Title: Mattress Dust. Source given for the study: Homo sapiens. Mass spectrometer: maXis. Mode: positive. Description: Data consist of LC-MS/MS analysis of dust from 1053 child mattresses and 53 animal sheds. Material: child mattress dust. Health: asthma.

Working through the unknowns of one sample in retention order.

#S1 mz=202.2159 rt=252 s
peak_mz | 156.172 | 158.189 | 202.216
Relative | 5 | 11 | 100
annotation | - | C10H24N+ | C12H28NO+ (precursor)
Annotation: Ion C12H28NO+, likely [M+H]+ of C12H27NO; structure open. A better scan would help confirm this. Estimated probability 0.71.

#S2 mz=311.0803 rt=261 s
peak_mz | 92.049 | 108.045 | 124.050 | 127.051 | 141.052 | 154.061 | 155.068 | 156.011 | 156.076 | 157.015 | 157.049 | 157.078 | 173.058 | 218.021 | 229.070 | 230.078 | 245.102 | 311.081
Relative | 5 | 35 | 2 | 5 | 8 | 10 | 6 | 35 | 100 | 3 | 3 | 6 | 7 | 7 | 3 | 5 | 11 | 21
annotation | C6H6N+ (*c1ccc(N)cc1) | C6H6NO+ | - | C5H7N2O2+ | - | C6H8N3O2+ (*Nc1cc(OC)nc(OC)n1) | - | C6H6NO2S+ (*S(=O)(=O)c1ccc(N)cc1) | C6H10N3O2+ (*Nc1cc(OC)nc(OC)n1) | - | - | - | - | - | - | - | C12H13N4O2+ | C12H15N4O4S+ (precursor)
Annotation: Likely Sulfadimethoxine, COc1cc(NS(=O)(=O)c2ccc(N)cc2)nc(OC)n1 (C12H14N4O4S, [M+H]+). Likely class: Benzene and substituted derivatives. Estimated probability 0.78.
Candidates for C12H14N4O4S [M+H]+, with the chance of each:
Sulfadimethoxine, COc1cc(NS(=O)(=O)c2ccc(N)cc2)nc(OC)n1, p=78%
sulphamoprine, COc1cc(OC)nc(NS(=O)(=O)c2ccc(N)cc2)n1, p=9%
Sulfadoxine, COc1ncnc(NS(=O)(=O)c2ccc(N)cc2)c1OC, p=5%
something else, p=8%

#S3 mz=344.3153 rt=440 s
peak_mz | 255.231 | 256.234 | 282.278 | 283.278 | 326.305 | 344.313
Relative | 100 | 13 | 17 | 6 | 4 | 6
annotation | C16H31O2+ | - | C18H36NO+ | - | C20H40NO2+ | C20H42NO3+ (precursor)
Annotation: Ion formula probably C20H42NO3+. Estimated probability 0.74.

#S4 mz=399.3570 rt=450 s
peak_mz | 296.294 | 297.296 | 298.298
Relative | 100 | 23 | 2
annotation | C19H38NO+ | - | -
Annotation: [M+H]+ of C23H46N2O3; probably pendecamaine, CCCCCCCCCCCCCCCC(=O)NCCC[N+](C)(C)CC(=O)[O-] or a near isomer. Likely class: Carboxylic acids and derivatives. Estimated probability 0.80.
Candidates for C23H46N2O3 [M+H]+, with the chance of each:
pendecamaine, CCCCCCCCCCCCCCCC(=O)NCCC[N+](C)(C)CC(=O)[O-], p=80%
something else, p=20%

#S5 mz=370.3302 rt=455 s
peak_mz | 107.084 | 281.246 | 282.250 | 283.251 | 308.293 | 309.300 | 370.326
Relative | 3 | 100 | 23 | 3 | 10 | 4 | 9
annotation | - | C18H33O2+ | - | - | C20H38NO+ | - | -
Annotation: Ion C22H44NO3+, likely [M]+ of C22H44NO3; structure open. Estimated probability 0.80.
Candidates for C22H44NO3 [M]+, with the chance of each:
CCCCCCC=CCCCCCCCC(=O)OCC[N+](C)(C)CCO (in silico), p=19%
something else, p=81%

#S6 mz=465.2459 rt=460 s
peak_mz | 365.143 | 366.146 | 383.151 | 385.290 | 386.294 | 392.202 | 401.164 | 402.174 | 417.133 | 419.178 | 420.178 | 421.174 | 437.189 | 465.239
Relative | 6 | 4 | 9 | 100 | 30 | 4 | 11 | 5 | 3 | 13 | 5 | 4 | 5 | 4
annotation | - | - | - | C20H42NaO5+ | - | - | - | - | - | - | - | - | - | -
Annotation: [M+Na]+ of C20H42O8S; a weak lead is CCCCCCCCCCCCOCCOCCOCCOCCOS(=O)(=O)O or something close to it. Estimated probability 0.65.
Candidates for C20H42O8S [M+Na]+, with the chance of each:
CCCCCCCCCCCCOCCOCCOCCOCCOS(=O)(=O)O, p=65%
something else, p=35%

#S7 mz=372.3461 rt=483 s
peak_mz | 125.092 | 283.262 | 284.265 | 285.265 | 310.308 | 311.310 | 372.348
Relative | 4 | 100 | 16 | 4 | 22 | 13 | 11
annotation | - | C18H35O2+ | - | - | C20H40NO+ | - | C22H46NO3+ (precursor)
Annotation: Ion C22H46NO3+, likely [M+H]+ of C22H45NO3; structure open. Estimated probability 0.82.
Candidates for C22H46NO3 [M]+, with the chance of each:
2-hexadecanoyloxyethyl-(2-hydroxyethyl)-dimethylazanium, CCCCCCCCCCCCCCCC(=O)OCC[N+](C)(C)CCO, p=11%
something else, p=89%

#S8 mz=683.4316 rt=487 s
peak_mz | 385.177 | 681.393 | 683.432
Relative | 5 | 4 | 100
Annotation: Ion formula probably C37H63O11+. A better scan would help confirm this.

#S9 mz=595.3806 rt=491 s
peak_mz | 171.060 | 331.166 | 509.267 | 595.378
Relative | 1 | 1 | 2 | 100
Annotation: Ion formula probably C33H55O9+. A better scan would help confirm this.

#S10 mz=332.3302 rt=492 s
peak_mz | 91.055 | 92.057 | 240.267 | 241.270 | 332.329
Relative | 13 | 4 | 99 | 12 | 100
annotation | C7H7+ | - | C16H34N+ | - | C23H42N+ (precursor)
Annotation: [M]+ of C23H42N; a weak lead is dodecyl-[(4-ethylphenyl)methyl]-dimethylazanium, CCCCCCCCCCCC[N+](C)(C)Cc1ccc(CC)cc1 or something close to it. A better scan would help confirm this. Estimated probability 0.54.
Candidates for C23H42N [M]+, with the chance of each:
dodecyl-[(4-ethylphenyl)methyl]-dimethylazanium, CCCCCCCCCCCC[N+](C)(C)Cc1ccc(CC)cc1, p=54%
something else, p=46%

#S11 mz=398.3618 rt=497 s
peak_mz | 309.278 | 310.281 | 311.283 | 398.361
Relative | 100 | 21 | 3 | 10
annotation | C20H37O2+ | - | - | C24H48NO3+ (precursor)
Annotation: [M]+ of C24H48NO3; a weak lead is CCCCCCCCC=CCCCCCCCC(=O)OCC[N+](C)(C)CCO or something close to it. Likely class: Fatty Acyls. Estimated probability 0.58.
Candidates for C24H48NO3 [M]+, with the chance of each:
CCCCCCCCC=CCCCCCCCC(=O)OCC[N+](C)(C)CCO, p=58%
something else, p=42%

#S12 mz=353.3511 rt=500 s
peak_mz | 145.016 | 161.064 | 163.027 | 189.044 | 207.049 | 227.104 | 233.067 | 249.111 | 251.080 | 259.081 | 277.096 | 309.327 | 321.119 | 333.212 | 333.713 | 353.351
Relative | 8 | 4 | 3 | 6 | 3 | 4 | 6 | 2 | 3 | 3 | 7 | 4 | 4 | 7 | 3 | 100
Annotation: Ion formula probably C22H45N2O+.

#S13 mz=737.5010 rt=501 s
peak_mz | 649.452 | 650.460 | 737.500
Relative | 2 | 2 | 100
annotation | C42H57N4O2+ | - | C46H65N4O4+ (precursor)
Annotation: Ion formula probably C46H65N4O4+. Estimated probability 0.51.
Candidates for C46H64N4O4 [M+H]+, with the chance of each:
CCOC(=O)CCc1c2nc(c(CCC(=O)OCC)c3[nH]c(cc4nc(cc5[nH]c1c(CC)c5CC)C(CC)C4CC)c(CC)c3CC)C(CC)=C2CC, p=22%
CCOC(=O)CCc1c2nc(cc3[nH]c(c(CCC(=O)OCC)c4nc(cc5[nH]c1c(CC)c5CC)C(CC)C4CC)c(CC)c3CC)C(CC)=C2CC, p=18%
something else, p=60%

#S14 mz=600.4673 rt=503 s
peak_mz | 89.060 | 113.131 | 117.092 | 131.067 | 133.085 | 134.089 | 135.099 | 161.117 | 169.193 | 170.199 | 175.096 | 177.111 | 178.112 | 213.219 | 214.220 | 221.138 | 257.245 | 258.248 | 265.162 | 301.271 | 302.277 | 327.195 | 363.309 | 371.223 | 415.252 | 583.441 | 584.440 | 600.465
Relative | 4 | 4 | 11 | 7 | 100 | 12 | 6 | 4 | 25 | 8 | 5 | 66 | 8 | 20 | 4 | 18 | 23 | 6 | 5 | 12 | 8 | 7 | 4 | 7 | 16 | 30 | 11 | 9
annotation | C4H9O2+ | C8H17+ | C6H13O2+ | - | C6H13O3+ | - | - | C8H17O3+ | - | - | C8H15O4+ | - | - | C14H29O+ | - | C10H21O5+ | C16H33O2+ | - | C12H25O6+ | C18H37O3+ | - | - | - | C16H35O9+ | C18H39O10+ | C30H63O10+ | C29H62NO10+ | C30H66NO10+ (precursor)
Annotation: [M+NH4]+ of C30H62O10; a weak lead is Polidocanol, CCCCCCCCCCCCOCCOCCOCCOCCOCCOCCOCCOCCOCCO or something close to it. Likely class: Organooxygen compounds. Estimated probability 0.58.
Candidates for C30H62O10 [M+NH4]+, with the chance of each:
Polidocanol, CCCCCCCCCCCCOCCOCCOCCOCCOCCOCCOCCOCCOCCO, p=58%
something else, p=42%

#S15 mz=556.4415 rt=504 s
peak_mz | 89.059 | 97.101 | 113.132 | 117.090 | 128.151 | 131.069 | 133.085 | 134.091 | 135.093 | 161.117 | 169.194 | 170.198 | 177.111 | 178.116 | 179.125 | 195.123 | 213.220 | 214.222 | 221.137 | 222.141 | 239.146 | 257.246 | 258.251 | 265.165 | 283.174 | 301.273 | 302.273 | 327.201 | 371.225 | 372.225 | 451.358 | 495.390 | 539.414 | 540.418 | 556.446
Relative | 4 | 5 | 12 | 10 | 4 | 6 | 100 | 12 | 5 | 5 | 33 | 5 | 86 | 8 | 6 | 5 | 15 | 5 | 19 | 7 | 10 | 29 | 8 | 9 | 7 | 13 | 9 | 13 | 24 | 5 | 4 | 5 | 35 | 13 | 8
annotation | - | C7H13+ | C8H17+ | C6H13O2+ | - | C6H11O3+ | C6H13O3+ | - | - | C8H17O3+ | C12H25+ | - | - | - | - | C8H19O5+ | C14H29O+ | - | C10H21O5+ | - | C17H19O+ | C16H33O2+ | - | C12H25O6+ | C12H27O7+ | C18H37O3+ | - | C14H31O8+ | C16H35O9+ | C15H34NO9+ | - | C26H55O8+ | C28H59O9+ | - | C28H62NO9+ (precursor)
Annotation: [M+NH4]+ of C28H58O9; a weak lead is Octaethylene glycol monododecyl ether, CCCCCCCCCCCCOCCOCCOCCOCCOCCOCCOCCOCCO or something close to it. Likely class: Organooxygen compounds. Estimated probability 0.60.
Candidates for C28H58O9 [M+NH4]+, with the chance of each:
Octaethylene glycol monododecyl ether, CCCCCCCCCCCCOCCOCCOCCOCCOCCOCCOCCOCCO, p=60%
something else, p=40%

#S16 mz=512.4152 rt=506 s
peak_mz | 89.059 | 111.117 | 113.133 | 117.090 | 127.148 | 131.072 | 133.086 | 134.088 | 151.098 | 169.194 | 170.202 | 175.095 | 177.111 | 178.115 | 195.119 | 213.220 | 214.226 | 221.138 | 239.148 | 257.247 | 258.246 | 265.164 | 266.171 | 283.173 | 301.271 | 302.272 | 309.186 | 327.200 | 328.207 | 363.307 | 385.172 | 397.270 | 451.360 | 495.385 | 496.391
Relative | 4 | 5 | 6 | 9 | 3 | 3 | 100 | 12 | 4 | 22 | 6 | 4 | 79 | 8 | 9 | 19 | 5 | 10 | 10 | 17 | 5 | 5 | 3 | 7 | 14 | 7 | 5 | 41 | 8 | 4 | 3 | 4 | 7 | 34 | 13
annotation | - | C8H15+ | C8H17+ | C6H13O2+ | - | - | C6H13O3+ | - | - | C12H25+ | - | - | - | - | - | C14H29O+ | - | C10H21O5+ | C10H23O6+ | C16H33O2+ | - | C12H25O6+ | - | C12H27O7+ | - | - | - | C14H31O8+ | - | - | - | - | C24H51O7+ | C26H55O8+ | -
Annotation: [M+NH4]+ of C26H54O8; a weak lead is Dodecylheptaglycol, CCCCCCCCCCCCOCCOCCOCCOCCOCCOCCOCCO or something close to it. Likely class: Organooxygen compounds. Estimated probability 0.64.
Candidates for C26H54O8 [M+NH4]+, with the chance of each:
Dodecylheptaglycol, CCCCCCCCCCCCOCCOCCOCCOCCOCCOCCOCCO, p=64%
something else, p=36%
